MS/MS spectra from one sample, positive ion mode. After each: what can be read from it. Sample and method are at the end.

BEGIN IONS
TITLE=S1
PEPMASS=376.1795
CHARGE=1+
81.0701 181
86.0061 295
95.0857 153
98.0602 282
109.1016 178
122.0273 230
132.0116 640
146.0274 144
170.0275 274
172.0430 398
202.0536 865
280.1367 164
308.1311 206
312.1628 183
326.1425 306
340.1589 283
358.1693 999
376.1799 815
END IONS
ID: Likely formula C17H29NO6S ([M+H]+, ion C17H30NO6S+). Retention 532 s.
Assigned peaks: 81.0701 = C6H9+; 86.0061 = C3H4NS+; 95.0857 = C7H11+; 98.0602 = C5H8NO+; 109.1016 = C8H13+; 122.0273 = C3H8NO2S+; 132.0116 = C4H6NO2S+; 146.0274 = C5H8NO2S+; 170.0275 = C7H8NO2S+; 172.0430 = C7H10NO2S+; 202.0536 = C8H12NO3S+; 280.1367 = C15H22NO2S+ (loss of C2H8O4); 308.1311 = C16H22NO3S+ (loss of CH8O3); 312.1628 = C16H26NO3S+ (loss of CH2O2 + H2O); 326.1425 = C16H24NO4S+ (loss of CH6O2); 340.1589 = C17H26NO4S+ (loss of 2 H2O); 358.1693 = C17H28NO5S+ (loss of H2O); 376.1799 = precursor

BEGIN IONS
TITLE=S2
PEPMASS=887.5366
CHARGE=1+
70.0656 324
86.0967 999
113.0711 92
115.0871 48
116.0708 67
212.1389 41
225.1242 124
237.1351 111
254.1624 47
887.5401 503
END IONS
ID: Ion formula probably C43H71N10O10+. Retention 533 s.
Assigned peaks: 70.0656 = C4H8N+; 86.0967 = C5H12N+; 113.0711 = C5H9N2O+; 115.0871 = C5H11N2O+; 116.0708 = C5H10NO2+; 212.1389 = C10H18N3O2+; 225.1242 = C11H17N2O3+; 237.1351 = C11H17N4O2+; 254.1624 = C11H20N5O2+; 887.5401 = precursor

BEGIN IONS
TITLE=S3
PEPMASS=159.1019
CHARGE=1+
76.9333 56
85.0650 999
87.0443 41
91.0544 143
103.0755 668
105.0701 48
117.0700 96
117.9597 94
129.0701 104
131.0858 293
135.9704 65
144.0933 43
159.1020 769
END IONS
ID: Likely formula C8H14O3 ([M+H]+, ion C8H15O3+). Retention 535 s.
Assigned peaks: 85.0650 = C5H9O+ (loss of C3H6O2); 87.0443 = C4H7O2+ (loss of C4H8O); 91.0544 = C7H7+ (loss of CH8O3); 103.0755 = C5H11O2+ (loss of C3H4O); 105.0701 = C8H9+ (loss of 3 H2O); 159.1020 = precursor
Ranked candidates for C8H14O3 [M+H]+: 0.41 oxolan-2-ylmethyl propanoate, CCC(=O)OCC1CCCO1; 0.04 3-oxopropyl 3-methylbutanoate, CC(C)CC(=O)OCCC=O; 0.55 none of these

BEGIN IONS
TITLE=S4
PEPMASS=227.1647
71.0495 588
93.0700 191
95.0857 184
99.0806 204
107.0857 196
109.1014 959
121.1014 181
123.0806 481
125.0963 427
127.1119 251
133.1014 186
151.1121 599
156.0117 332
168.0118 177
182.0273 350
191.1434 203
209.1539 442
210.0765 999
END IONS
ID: Likely formula C13H22O3 ([M+H]+, ion C13H23O3+). Retention 535 s.
Assigned peaks: 71.0495 = C4H7O+; 93.0700 = C7H9+; 95.0857 = C7H11+; 99.0806 = C6H11O+; 107.0857 = C8H11+; 109.1014 = C8H13+; 121.1014 = C9H13+; 123.0806 = C8H11O+; 125.0963 = C8H13O+; 127.1119 = C8H15O+; 133.1014 = C10H13+ (loss of C3H10O3); 151.1121 = C10H15O+ (loss of C3H8O2); 191.1434 = C13H19O+ (loss of 2 H2O); 209.1539 = C13H21O2+ (loss of H2O)
Ranked candidates for C13H22O3 [M+H]+: 0.19 6,6-dimethyl-2,5,10-undecanetrione, CC(=O)CCCC(C)(C)C(=O)CCC(C)=O; 0.81 none of these

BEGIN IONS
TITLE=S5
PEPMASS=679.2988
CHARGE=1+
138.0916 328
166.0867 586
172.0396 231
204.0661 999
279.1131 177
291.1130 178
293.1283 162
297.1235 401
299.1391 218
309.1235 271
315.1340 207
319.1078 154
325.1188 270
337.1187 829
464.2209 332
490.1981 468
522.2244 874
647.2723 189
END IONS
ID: [M+H]+ of C35H42N4O10; best candidate, uncertain: Hv-NCC-1, COC(=O)C1C(=O)c2c([nH]c(Cc3[nH]c(C=O)c(C)c3CCO)c2C)C1c1[nH]c(CC2NC(=O)C(C(O)CO)=C2C)c(C)c1CCC(=O)O. Retention 536 s.
Assigned peaks: 138.0916 = C8H12NO+; 166.0867 = C9H12NO2+; 172.0396 = C10H6NO2+; 204.0661 = C11H10NO3+; 279.1131 = C17H15N2O2+; 291.1130 = C18H15N2O2+; 293.1283 = C18H17N2O2+; 297.1235 = C17H17N2O3+; 299.1391 = C17H19N2O3+; 309.1235 = C18H17N2O3+; 315.1340 = C17H19N2O4+; 319.1078 = C19H15N2O3+; 325.1188 = C18H17N2O4+; 337.1187 = C19H17N2O4+; 490.1981 = C27H28N3O6+; 522.2244 = C28H32N3O7+; 647.2723 = C34H39N4O9+ (loss of CH4O)
Ranked candidates for C35H42N4O10 [M+H]+: 0.58 Hv-NCC-1, COC(=O)C1C(=O)c2c([nH]c(Cc3[nH]c(C=O)c(C)c3CCO)c2C)C1c1[nH]c(CC2NC(=O)C(C(O)CO)=C2C)c(C)c1CCC(=O)O; 0.42 none of these

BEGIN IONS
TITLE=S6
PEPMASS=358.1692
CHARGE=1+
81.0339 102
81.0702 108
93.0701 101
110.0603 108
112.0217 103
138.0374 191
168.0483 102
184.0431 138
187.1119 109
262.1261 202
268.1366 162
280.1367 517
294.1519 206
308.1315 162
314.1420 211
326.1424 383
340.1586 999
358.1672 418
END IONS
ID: Ion formula probably C17H28NO5S+. Retention 538 s.
Assigned peaks: 81.0339 = C5H5O+; 81.0702 = C6H9+; 93.0701 = C7H9+; 110.0603 = C6H8NO+; 112.0217 = C5H6NS+; 138.0374 = C7H8NS+; 168.0483 = C8H10NOS+; 184.0431 = C8H10NO2S+; 187.1119 = C13H15O+; 262.1261 = C15H20NOS+ (loss of C2H8O4); 268.1366 = C14H22NO2S+ (loss of C3H6O3); 280.1367 = C15H22NO2S+ (loss of C2H6O3); 294.1519 = C16H24NO2S+ (loss of CH2O2 + H2O); 308.1315 = C16H22NO3S+ (loss of CH6O2); 314.1420 = C15H24NO4S+ (loss of C2H4O); 326.1424 = C16H24NO4S+ (loss of CH4O); 340.1586 = C17H26NO4S+ (loss of H2O); 358.1672 = precursor

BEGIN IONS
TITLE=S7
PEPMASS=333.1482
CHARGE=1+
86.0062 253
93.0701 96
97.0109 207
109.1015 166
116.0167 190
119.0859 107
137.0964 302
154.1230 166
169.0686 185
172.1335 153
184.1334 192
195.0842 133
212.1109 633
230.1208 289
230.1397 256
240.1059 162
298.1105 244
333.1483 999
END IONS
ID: Likely formula C14H24N2O5S ([M+H]+, ion C14H25N2O5S+). Retention 539 s.
Assigned peaks: 86.0062 = C3H4NS+; 93.0701 = C7H9+; 97.0109 = C5H5S+; 109.1015 = C8H13+; 116.0167 = C4H6NOS+; 119.0859 = C9H11+; 137.0964 = C9H13O+; 154.1230 = C9H16NO+; 169.0686 = C9H13OS+; 172.1335 = C9H18NO2+; 184.1334 = C10H18NO2+; 195.0842 = C11H15OS+; 212.1109 = C11H18NOS+; 230.1208 = C11H20NO2S+; 230.1397 = C11H20NO4+; 240.1059 = C12H18NO2S+ (loss of C2H7NO3); 298.1105 = C14H20NO4S+ (loss of H2O + NH3); 333.1483 = precursor
Ranked candidates for C14H24N2O5S [M+H]+: 0.17 O=C(O)CCCCCCCC1NC(C(=O)NCC(=O)O)CS1 (in silico); 0.83 none of these

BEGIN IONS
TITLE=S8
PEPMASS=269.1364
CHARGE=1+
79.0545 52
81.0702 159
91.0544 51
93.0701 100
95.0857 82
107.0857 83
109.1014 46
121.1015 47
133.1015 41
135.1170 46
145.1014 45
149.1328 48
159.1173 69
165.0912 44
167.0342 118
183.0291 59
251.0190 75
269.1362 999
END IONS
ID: Low-mass fragments fit 159.1173 C12H15+, 145.1014 C11H13+, 133.1015 C10H13+, 109.1014 C8H13+, 107.0857 C8H11+, 95.0857 C7H11+, 93.0701 C7H9+, 91.0544 C7H7+, 81.0702 C6H9+, 79.0545 C6H7+. No confident formula. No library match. Retention 540 s.

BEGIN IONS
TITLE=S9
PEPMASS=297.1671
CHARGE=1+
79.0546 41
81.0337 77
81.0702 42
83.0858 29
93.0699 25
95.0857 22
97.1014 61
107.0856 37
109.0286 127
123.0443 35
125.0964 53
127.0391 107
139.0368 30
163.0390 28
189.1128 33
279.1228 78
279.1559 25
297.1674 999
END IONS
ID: Ion formula probably C14H26NaO5+. This spectrum alone may not be enough to confirm it. Retention 544 s.
Assigned peaks: 79.0546 = C6H7+; 81.0337 = C5H5O+; 81.0702 = C6H9+; 83.0858 = C6H11+; 93.0699 = C7H9+; 95.0857 = C7H11+; 97.1014 = C7H13+; 107.0856 = C8H11+; 109.0286 = C6H5O2+; 123.0443 = C7H7O2+; 125.0964 = C8H13O+; 127.0391 = C6H7O3+; 139.0368 = C5H8NaO3+; 189.1128 = C9H17O4+; 279.1559 = C14H24NaO4+ (loss of H2O); 297.1674 = precursor

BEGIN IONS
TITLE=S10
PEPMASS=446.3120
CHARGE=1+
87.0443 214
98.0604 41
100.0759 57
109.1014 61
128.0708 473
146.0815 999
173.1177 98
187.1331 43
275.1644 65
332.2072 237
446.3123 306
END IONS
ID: Ion formula probably C23H44NO7+. Retention 545 s.
Assigned peaks: 87.0443 = C4H7O2+; 98.0604 = C5H8NO+; 100.0759 = C5H10NO+; 109.1014 = C8H13+; 128.0708 = C6H10NO2+; 146.0815 = C6H12NO3+; 173.1177 = C9H17O3+; 187.1331 = C10H19O3+; 332.2072 = C16H30NO6+; 446.3123 = precursor

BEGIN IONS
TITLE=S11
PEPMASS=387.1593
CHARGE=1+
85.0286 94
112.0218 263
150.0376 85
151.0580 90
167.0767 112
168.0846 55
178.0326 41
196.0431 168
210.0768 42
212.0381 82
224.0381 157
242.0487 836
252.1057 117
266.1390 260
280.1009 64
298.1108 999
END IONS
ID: Low-mass fragments fit 85.0286 C4H5O2+. Candidate ion formulas, none certain: C17H27N2O6S+, score 0.48. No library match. Retention 546 s.

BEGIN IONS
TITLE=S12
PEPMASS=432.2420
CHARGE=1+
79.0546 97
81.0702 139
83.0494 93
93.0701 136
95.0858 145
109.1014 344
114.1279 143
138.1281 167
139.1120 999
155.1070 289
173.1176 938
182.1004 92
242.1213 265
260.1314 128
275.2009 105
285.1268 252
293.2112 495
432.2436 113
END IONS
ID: Ion formula probably C21H38NO6S+. A better scan would help confirm this. Retention 547 s.
Assigned peaks: 79.0546 = C6H7+; 81.0702 = C6H9+; 83.0494 = C5H7O+; 93.0701 = C7H9+; 95.0858 = C7H11+; 109.1014 = C8H13+; 114.1279 = C7H16N+; 138.1281 = C9H16N+; 139.1120 = C9H15O+; 155.1070 = C9H15O2+; 173.1176 = C9H17O3+; 182.1004 = C10H16NS+; 242.1213 = C12H20NO2S+; 260.1314 = C12H22NO3S+; 275.2009 = C18H27O2+; 293.2112 = C18H29O3+; 432.2436 = precursor

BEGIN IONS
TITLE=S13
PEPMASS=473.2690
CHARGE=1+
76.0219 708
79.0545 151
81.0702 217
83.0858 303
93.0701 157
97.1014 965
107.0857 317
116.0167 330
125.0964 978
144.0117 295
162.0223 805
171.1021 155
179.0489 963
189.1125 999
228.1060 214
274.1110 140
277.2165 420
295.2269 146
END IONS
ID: Low-mass fragments fit 171.1021 C9H15O3+, 125.0964 C8H13O+, 107.0857 C8H11+, 97.1014 C7H13+, 93.0701 C7H9+, 83.0858 C6H11+, 81.0702 C6H9+, 79.0545 C6H7+. Candidate ion formulas, none certain: C23H41N2O6S+, score 0.46. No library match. Retention 549 s.

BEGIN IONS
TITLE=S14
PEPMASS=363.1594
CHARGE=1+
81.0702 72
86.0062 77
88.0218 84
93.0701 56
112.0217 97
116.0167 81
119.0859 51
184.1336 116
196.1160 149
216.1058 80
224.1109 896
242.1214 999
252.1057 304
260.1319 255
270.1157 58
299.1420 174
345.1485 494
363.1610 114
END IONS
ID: Likely formula C15H26N2O6S ([M+H]+, ion C15H27N2O6S+). Likely class: Carboxylic acids and derivatives. Retention 550 s.
Assigned peaks: 81.0702 = C6H9+; 86.0062 = C3H4NS+; 88.0218 = C3H6NS+; 93.0701 = C7H9+; 112.0217 = C5H6NS+; 116.0167 = C4H6NOS+; 119.0859 = C9H11+; 184.1336 = C10H18NO2+; 196.1160 = C11H18NS+; 216.1058 = C10H18NO2S+; 224.1109 = C12H18NOS+; 242.1214 = C12H20NO2S+; 252.1057 = C13H18NO2S+; 260.1319 = C12H22NO3S+; 270.1157 = C13H20NO3S+ (loss of C2H7NO3); 299.1420 = C14H23N2O3S+ (loss of CH2O2 + H2O); 345.1485 = C15H25N2O5S+ (loss of H2O); 363.1610 = precursor
Ranked candidates for C15H26N2O6S [M+H]+: 0.15 O=C(O)CCCCCCCC(O)C1NC(C(=O)NCC(=O)O)CS1 (in silico); 0.85 none of these

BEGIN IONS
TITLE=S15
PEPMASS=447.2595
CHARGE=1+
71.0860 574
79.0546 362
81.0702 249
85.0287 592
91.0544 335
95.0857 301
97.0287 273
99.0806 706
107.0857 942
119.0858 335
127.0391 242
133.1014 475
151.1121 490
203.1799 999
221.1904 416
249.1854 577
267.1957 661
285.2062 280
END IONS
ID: Ion formula probably C22H39O9+. Retention 550 s.
Assigned peaks: 71.0860 = C5H11+; 79.0546 = C6H7+; 81.0702 = C6H9+; 85.0287 = C4H5O2+; 91.0544 = C7H7+; 95.0857 = C7H11+; 97.0287 = C5H5O2+; 99.0806 = C6H11O+; 107.0857 = C8H11+; 119.0858 = C9H11+; 127.0391 = C6H7O3+; 133.1014 = C10H13+; 151.1121 = C10H15O+; 203.1799 = C15H23+; 221.1904 = C15H25O+; 249.1854 = C16H25O2+; 267.1957 = C16H27O3+; 285.2062 = C16H29O4+

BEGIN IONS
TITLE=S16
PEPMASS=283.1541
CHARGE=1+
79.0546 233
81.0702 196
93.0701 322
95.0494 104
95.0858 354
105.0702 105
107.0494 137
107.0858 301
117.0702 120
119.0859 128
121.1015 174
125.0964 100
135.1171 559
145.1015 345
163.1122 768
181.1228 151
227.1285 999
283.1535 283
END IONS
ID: Likely formula C15H22O5 ([M+H]+, ion C15H23O5+). Retention 552 s.
Assigned peaks: 79.0546 = C6H7+; 81.0702 = C6H9+; 93.0701 = C7H9+; 95.0494 = C6H7O+; 95.0858 = C7H11+; 105.0702 = C8H9+; 107.0494 = C7H7O+; 107.0858 = C8H11+; 117.0702 = C9H9+; 119.0859 = C9H11+; 121.1015 = C9H13+; 125.0964 = C8H13O+; 135.1171 = C10H15+; 145.1015 = C11H13+; 163.1122 = C11H15O+; 181.1228 = C11H17O2+; 227.1285 = C12H19O4+ (loss of C3H4O); 283.1535 = precursor

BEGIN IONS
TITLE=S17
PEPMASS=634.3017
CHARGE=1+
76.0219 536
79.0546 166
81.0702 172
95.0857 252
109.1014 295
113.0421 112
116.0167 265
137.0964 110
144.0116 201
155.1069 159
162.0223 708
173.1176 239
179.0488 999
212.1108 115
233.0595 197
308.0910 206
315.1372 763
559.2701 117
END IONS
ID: Ion formula probably C28H48N3O11S+. Likely class: Carboxylic acids and derivatives. Retention 558 s.
Assigned peaks: 76.0219 = C2H6NS+; 79.0546 = C6H7+; 81.0702 = C6H9+; 95.0857 = C7H11+; 109.1014 = C8H13+; 113.0421 = C6H9S+; 116.0167 = C4H6NOS+; 137.0964 = C9H13O+; 144.0116 = C5H6NO2S+; 155.1069 = C9H15O2+; 162.0223 = C5H8NO3S+; 173.1176 = C9H17O3+; 212.1108 = C11H18NOS+; 559.2701 = C26H43N2O9S+ (loss of C2H5NO2)

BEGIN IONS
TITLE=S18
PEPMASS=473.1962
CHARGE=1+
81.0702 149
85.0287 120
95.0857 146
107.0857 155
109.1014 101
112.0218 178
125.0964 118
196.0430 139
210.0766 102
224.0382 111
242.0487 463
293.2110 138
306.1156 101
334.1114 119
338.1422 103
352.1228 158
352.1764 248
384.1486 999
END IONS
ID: Low-mass fragments fit 125.0964 C8H13O+, 109.1014 C8H13+, 107.0857 C8H11+, 95.0857 C7H11+, 85.0287 C4H5O2+, 81.0702 C6H9+. Candidate ion formulas, none certain: C21H33N2O8S+, score 0.13. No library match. Retention 559 s.

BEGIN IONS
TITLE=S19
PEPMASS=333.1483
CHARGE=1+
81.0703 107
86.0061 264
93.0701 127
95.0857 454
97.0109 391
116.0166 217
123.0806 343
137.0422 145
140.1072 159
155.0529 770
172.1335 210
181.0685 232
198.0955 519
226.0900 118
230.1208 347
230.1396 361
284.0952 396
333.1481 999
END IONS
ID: Likely formula C14H24N2O5S ([M+H]+, ion C14H25N2O5S+). Retention 561 s.
Assigned peaks: 81.0703 = C6H9+; 86.0061 = C3H4NS+; 93.0701 = C7H9+; 95.0857 = C7H11+; 97.0109 = C5H5S+; 116.0166 = C4H6NOS+; 123.0806 = C8H11O+; 137.0422 = C8H9S+; 140.1072 = C8H14NO+; 155.0529 = C8H11OS+; 172.1335 = C9H18NO2+; 181.0685 = C10H13OS+; 198.0955 = C10H16NOS+; 226.0900 = C11H16NO2S+; 230.1208 = C11H20NO2S+; 230.1396 = C11H20NO4+; 284.0952 = C13H18NO4S+ (loss of CH7NO); 333.1481 = precursor
Ranked candidates for C14H24N2O5S [M+H]+: 0.13 COC(=O)CCCCCCC1NC(C(=O)NCC(=O)O)CS1 (in silico); 0.87 none of these

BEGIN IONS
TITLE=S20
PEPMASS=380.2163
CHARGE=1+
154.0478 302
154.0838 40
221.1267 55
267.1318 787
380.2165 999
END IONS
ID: Likely formula C17H31N3O5 ([M+Na]+, ion C17H31N3NaO5+). Retention 563 s.
Assigned peaks: 154.0478 = C5H9NNaO3+; 154.0838 = C6H13NNaO2+; 221.1267 = C10H18N2NaO2+; 267.1318 = C11H20N2NaO4+; 380.2165 = precursor

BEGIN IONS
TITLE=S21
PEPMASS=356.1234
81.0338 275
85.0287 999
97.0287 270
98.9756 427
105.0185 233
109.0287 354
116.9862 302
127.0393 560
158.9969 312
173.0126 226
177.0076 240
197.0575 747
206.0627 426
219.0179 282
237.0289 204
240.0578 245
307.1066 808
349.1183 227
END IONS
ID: Low-mass fragments fit 127.0393 C6H7O3+, 109.0287 C6H5O2+, 105.0185 C3H5O4+, 97.0287 C5H5O2+, 85.0287 C4H5O2+, 81.0338 C5H5O+. No confident formula. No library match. Retention 563 s.

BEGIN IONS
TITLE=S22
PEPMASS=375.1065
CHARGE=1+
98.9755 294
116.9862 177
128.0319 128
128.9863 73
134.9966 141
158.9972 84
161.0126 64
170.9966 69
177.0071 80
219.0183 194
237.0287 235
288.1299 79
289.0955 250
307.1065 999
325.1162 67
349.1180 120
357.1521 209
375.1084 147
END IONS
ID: No confident formula. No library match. Retention 563 s.

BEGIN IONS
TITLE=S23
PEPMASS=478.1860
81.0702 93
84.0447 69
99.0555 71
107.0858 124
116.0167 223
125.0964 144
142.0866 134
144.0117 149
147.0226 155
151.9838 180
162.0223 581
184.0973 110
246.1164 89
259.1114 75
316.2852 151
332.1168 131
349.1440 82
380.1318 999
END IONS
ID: Likely formula C19H31N3O9S ([M+H]+, ion C19H32N3O9S+). Retention 567 s.
Assigned peaks: 81.0702 = C6H9+; 84.0447 = C4H6NO+; 99.0555 = C4H7N2O+; 107.0858 = C8H11+; 116.0167 = C4H6NOS+; 125.0964 = C8H13O+; 142.0866 = C7H12NO2+; 144.0117 = C5H6NO2S+; 151.9838 = C2H2NO7+; 162.0223 = C5H8NO3S+; 184.0973 = C9H14NO3+; 246.1164 = C11H20NO3S+; 332.1168 = C14H22NO6S+; 349.1440 = C14H25N2O6S+
Ranked candidates for C19H31N3O9S [M+H]+: 0.12 NC(CCC(=O)NC(CSC1CC(=O)OC1CCCCCO)C(=O)NCC(=O)O)C(=O)O (in silico); 0.88 none of these

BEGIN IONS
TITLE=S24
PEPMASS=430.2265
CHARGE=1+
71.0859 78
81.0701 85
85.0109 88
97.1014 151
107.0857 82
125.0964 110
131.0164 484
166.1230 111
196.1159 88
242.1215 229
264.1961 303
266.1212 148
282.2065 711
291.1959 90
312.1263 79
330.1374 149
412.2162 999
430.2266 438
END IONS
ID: Likely formula C21H35NO6S ([M+H]+, ion C21H36NO6S+). Retention 568 s.
Assigned peaks: 71.0859 = C5H11+; 81.0701 = C6H9+; 85.0109 = C4H5S+; 97.1014 = C7H13+; 107.0857 = C8H11+; 125.0964 = C8H13O+; 131.0164 = C5H7O2S+; 166.1230 = C10H16NO+; 196.1159 = C11H18NS+; 242.1215 = C12H20NO2S+; 264.1961 = C16H26NO2+; 266.1212 = C14H20NO2S+; 282.2065 = C16H28NO3+; 291.1959 = C18H27O3+; 312.1263 = C15H22NO4S+; 330.1374 = C15H24NO5S+; 412.2162 = C21H34NO5S+ (loss of H2O); 430.2266 = precursor

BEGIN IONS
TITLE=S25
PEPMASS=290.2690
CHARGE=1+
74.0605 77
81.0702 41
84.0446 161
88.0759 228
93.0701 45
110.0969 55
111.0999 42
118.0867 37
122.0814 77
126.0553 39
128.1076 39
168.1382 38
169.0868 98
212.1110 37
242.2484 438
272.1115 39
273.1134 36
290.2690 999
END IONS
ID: Ion formula probably C16H36NO3+. Retention 570 s.
Assigned peaks: 74.0605 = C3H8NO+; 81.0702 = C6H9+; 84.0446 = C4H6NO+; 88.0759 = C4H10NO+; 93.0701 = C7H9+; 110.0969 = C7H12N+; 118.0867 = C5H12NO2+; 122.0814 = C4H12NO3+; 128.1076 = C7H14NO+; 242.2484 = C15H32NO+ (loss of CH4O2); 290.2690 = precursor

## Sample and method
Sample origin: Solanum lycopersicum
MS platform: Q Exactive
Study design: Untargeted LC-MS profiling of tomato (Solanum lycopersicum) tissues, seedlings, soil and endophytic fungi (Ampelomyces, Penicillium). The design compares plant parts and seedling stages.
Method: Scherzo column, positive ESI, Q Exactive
Extract: methanol-water (1:1)
Material: Seed
Title: Tomato Endophyte Positive Mode
Keywords: Tomato, Endophyte
